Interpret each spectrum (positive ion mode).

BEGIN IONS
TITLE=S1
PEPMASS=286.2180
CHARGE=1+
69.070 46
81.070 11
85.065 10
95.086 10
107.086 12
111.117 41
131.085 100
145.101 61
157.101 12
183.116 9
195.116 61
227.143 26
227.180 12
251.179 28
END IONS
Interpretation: Fragments with one fitting formula: 157.101 C12H13+, 145.101 C11H13+, 131.085 C10H11+, 111.117 C8H15+, 107.086 C8H11+, 95.086 C7H11+, 85.065 C5H9O+, 81.070 C6H9+, 69.070 C5H9+. Retention 8.7 min.

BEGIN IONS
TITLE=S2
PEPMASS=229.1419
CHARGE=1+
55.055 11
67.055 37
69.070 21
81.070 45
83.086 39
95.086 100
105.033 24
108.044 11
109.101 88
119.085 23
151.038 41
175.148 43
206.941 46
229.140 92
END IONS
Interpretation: Losses from the precursor: C6H10O4 to 83.086. Fragments with one fitting formula: 109.101 C8H13+, 95.086 C7H11+, 83.086 C6H11+, 81.070 C6H9+, 69.070 C5H9+, 67.055 C5H7+. Retention 8.7 min.

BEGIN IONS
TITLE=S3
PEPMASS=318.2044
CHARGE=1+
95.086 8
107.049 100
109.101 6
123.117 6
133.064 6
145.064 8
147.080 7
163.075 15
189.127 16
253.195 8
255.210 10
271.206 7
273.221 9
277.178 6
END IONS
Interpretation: Likely Centrolobol, Oc1ccc(CCCCC(O)CCc2ccc(O)cc2)cc1 or a close isomer (C19H24O3, [M+NH4]+). Confidence 0.72. Retention 8.7 min.
Ranked candidates for C19H24O3 [M+NH4]+: Centrolobol, Oc1ccc(CCCCC(O)CCc2ccc(O)cc2)cc1 0.37; other 0.63
Peaks: 189.127: C13H17O+ loss of C6H11NO2; 163.075: C10H11O2+ loss of C9H17NO; 147.080: C10H11O+ loss of C9H17NO2; 145.064: C10H9O+ loss of C9H19NO2; 133.064: C9H9O+ loss of C10H19NO2; 123.117: C9H15+ loss of C10H13NO3; 109.101: C8H13+; 107.049: C7H7O+; 95.086: C7H11+

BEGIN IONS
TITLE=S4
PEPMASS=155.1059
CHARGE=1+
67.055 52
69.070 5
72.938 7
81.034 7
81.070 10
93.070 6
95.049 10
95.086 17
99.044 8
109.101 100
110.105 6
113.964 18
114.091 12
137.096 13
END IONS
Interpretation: Ion C9H15O2+, likely [M+H]+ of C9H14O2; structure open. Confidence 0.88. Retention 8.8 min.
Ranked candidates for C9H14O2 [M+H]+: 5-pent-1-enyloxolan-2-one, CCCC=CC1CCC(=O)O1 0.14; other 0.86
Peaks: 137.096: C9H13O+ loss of H2O; 109.101: C8H13+ loss of CH2O2; 99.044: C5H7O2+ loss of C4H8; 95.086: C7H11+ loss of C2H4O2; 95.049: C6H7O+ loss of C3H8O; 93.070: C7H9+ loss of C2H6O2; 81.070: C6H9+ loss of C3H6O2; 81.034: C5H5O+ loss of C4H10O; 69.070: C5H9+ loss of C4H6O2; 67.055: C5H7+ loss of C4H8O2

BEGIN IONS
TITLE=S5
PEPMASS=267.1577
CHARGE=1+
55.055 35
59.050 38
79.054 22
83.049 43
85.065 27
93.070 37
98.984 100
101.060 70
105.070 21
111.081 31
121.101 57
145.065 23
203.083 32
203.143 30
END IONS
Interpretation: Ion formula C15H23O4+; adduct and structure open. Confidence 1.00. Retention 8.7 min.
Peaks: 203.143: C14H19O+ loss of CH2O2 + H2O; 145.065: C10H9O+ loss of C5H14O3; 121.101: C9H13+ loss of C6H10O4; 111.081: C7H11O+ loss of C8H12O3; 105.070: C8H9+ loss of C7H14O4; 101.060: C5H9O2+ loss of C10H14O2; 93.070: C7H9+ loss of C8H14O4; 85.065: C5H9O+ loss of C10H14O3; 83.049: C5H7O+ loss of C10H16O3; 79.054: C6H7+ loss of C9H16O4; 59.050: C3H7O+; 55.055: C4H7+

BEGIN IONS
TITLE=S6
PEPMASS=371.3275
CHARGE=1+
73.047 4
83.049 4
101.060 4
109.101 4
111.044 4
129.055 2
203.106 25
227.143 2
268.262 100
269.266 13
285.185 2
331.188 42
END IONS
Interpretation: Ion formula probably C21H43N2O3+. This scan alone may not settle the call. Confidence 0.78. Retention 8.7 min.
Peaks: 268.262: C17H34NO+ loss of C4H9NO2

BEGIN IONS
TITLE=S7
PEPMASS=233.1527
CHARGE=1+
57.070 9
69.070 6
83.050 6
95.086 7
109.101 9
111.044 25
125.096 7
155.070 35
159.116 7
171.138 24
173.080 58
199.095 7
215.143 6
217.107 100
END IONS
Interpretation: Ion formula C15H21O2+; adduct and structure open. Some main peaks are unassigned, so the spectrum may be mixed. Retention 8.7 min.

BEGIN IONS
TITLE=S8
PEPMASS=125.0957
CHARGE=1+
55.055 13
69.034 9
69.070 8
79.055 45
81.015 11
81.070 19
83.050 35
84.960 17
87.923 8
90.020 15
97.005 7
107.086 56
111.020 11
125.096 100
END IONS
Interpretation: Ion C8H13O+, likely [M+H]+ of C8H12O; structure open. This scan alone may not settle the call. Confidence 0.71. Retention 8.7 min.
Ranked candidates: 2,3-Dimethyl-2-cyclohexen-1-one, CC1=C(C)C(=O)CCC1 as [M+H]+ 0.15; gamma-Octanolactone, CCCCC1CCC(=O)O1 as [M+H-H2O]+ 0.06; 3,4,4-Trimethyl-2-cyclopenten-1-one, CC1=CC(=O)CC1(C)C as [M+H]+ 0.05; other 0.74
Peaks: 125.096: C8H13O+ precursor; 107.086: C8H11+ loss of H2O; 83.050: C5H7O+ loss of C3H6; 81.070: C6H9+ loss of C2H4O; 79.055: C6H7+ loss of C2H6O; 69.070: C5H9+ loss of C3H4O; 69.034: C4H5O+ loss of C4H8; 55.055: C4H7+ loss of C4H6O

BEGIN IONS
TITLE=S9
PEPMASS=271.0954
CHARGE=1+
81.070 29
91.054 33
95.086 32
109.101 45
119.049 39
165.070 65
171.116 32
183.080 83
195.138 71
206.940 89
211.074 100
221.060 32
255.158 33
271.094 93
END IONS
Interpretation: Losses from the precursor: C2H4O2 to 211.074. Fragments with one fitting formula: 171.116 C13H15+, 109.101 C8H13+, 95.086 C7H11+, 91.054 C7H7+, 81.070 C6H9+. Retention 8.7 min.

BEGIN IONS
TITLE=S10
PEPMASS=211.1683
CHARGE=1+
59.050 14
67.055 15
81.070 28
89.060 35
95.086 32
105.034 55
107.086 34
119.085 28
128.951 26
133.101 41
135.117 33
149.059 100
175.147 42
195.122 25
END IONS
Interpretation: Ion C13H23O2+, likely [M+H]+ of C13H22O2; structure open. Confidence 0.98. Retention 8.7 min.
Peaks: 175.147: C13H19+ loss of 2 H2O; 135.117: C10H15+ loss of C3H8O2; 133.101: C10H13+ loss of C3H10O2; 107.086: C8H11+ loss of C5H12O2; 95.086: C7H11+ loss of C6H12O2; 81.070: C6H9+ loss of C7H14O2; 67.055: C5H7+ loss of C8H16O2; 59.050: C3H7O+ loss of C10H16O

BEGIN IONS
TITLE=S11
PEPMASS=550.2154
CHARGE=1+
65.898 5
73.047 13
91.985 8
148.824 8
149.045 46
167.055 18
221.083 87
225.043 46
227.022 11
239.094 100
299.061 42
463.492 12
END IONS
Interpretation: Reads as siloxane background ion. Confidence 0.95. Retention 8.8 min.

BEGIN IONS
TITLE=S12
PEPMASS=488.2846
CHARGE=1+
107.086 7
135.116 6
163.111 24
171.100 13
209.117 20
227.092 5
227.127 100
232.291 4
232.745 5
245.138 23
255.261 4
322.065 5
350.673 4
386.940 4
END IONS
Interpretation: Ion formula probably C24H42NO9+. Confidence 0.63. Retention 8.7 min.
Peaks: 245.138: C12H21O5+; 227.127: C12H19O4+; 227.092: C11H15O5+; 209.117: C12H17O3+; 163.111: C11H15O+; 135.116: C10H15+; 107.086: C8H11+

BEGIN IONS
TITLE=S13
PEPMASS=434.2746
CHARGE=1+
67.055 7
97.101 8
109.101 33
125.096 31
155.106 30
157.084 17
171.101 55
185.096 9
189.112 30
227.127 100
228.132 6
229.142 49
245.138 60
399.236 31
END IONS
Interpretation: Ion formula probably C21H40NO8+. Retention 8.7 min.
Peaks: 399.236: C21H35O7+ loss of H2O + NH3; 245.138: C12H21O5+ loss of C9H19NO3; 229.142: C12H21O4+; 227.127: C12H19O4+; 189.112: C9H17O4+; 185.096: C13H13O+; 171.101: C9H15O3+; 155.106: C9H15O2+; 125.096: C8H13O+; 109.101: C8H13+; 97.101: C7H13+; 67.055: C5H7+

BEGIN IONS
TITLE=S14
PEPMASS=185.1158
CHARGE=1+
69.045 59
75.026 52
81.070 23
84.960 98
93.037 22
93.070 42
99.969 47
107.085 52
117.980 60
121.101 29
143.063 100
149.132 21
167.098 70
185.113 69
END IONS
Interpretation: Losses from the precursor: CH2O2 + H2O to 121.101. Fragments with one fitting formula: 121.101 C9H13+, 107.085 C8H11+, 93.070 C7H9+, 81.070 C6H9+. Retention 8.8 min.

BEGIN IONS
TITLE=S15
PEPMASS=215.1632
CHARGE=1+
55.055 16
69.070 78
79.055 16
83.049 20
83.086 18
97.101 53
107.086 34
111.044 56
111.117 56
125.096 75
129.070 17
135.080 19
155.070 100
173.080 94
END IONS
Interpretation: Ion formula probably C12H23O3+. Confidence 0.56. Retention 8.7 min.
Peaks: 135.080: C9H11O+ loss of C3H12O2; 125.096: C8H13O+ loss of C4H10O2; 111.117: C8H15+ loss of C4H8O3; 111.044: C6H7O2+ loss of C6H16O; 107.086: C8H11+ loss of C4H12O3; 97.101: C7H13+ loss of C5H10O3; 83.086: C6H11+ loss of C6H12O3; 83.049: C5H7O+ loss of C7H16O2; 79.055: C6H7+ loss of C6H16O3; 69.070: C5H9+ loss of C7H14O3; 55.055: C4H7+ loss of C8H16O3

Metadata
The study covers: Bacteria, Fungi
Acquired on: Q Exactive Plus
Material: building material coupon swab
Setting: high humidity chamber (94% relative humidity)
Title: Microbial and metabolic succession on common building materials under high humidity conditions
Tags: metabolomics, built environment
